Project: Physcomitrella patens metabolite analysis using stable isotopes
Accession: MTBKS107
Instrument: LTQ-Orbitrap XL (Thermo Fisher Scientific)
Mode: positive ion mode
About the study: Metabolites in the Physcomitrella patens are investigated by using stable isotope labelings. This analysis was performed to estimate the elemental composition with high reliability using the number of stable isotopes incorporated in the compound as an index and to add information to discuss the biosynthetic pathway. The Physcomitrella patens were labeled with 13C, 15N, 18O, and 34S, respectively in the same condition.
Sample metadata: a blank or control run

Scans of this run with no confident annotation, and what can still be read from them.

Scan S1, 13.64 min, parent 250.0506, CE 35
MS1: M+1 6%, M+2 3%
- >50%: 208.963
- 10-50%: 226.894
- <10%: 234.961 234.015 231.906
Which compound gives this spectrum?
Reads as inorganic or metal-containing ion.

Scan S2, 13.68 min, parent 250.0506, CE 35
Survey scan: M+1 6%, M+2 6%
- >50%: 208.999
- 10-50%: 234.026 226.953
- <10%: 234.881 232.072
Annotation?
Reads as inorganic or metal-containing ion. A better scan would help confirm this.

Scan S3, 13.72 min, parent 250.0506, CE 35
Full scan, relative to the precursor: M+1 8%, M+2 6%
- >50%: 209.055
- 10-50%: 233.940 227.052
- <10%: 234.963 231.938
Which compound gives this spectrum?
Reads as inorganic or metal-containing ion. A better scan would help confirm this.

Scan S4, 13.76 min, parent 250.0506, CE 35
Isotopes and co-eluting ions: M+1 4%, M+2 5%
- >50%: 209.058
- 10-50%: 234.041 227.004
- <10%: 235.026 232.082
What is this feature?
Reads as inorganic or metal-containing ion. A better scan would help confirm this.

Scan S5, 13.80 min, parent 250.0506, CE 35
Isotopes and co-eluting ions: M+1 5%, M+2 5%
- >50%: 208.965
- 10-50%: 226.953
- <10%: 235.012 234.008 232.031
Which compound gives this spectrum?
Reads as inorganic or metal-containing ion. A better scan would help confirm this.

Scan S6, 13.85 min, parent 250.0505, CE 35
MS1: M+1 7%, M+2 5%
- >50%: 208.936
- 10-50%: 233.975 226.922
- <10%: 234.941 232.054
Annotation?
Reads as inorganic or metal-containing ion.

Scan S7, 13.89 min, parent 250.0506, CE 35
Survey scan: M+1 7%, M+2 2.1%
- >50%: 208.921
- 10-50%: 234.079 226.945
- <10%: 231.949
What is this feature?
Reads as inorganic or metal-containing ion.

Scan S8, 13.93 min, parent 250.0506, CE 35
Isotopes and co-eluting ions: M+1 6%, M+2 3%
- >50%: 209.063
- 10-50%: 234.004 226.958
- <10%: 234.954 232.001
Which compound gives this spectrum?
Reads as inorganic or metal-containing ion. A better scan would help confirm this.
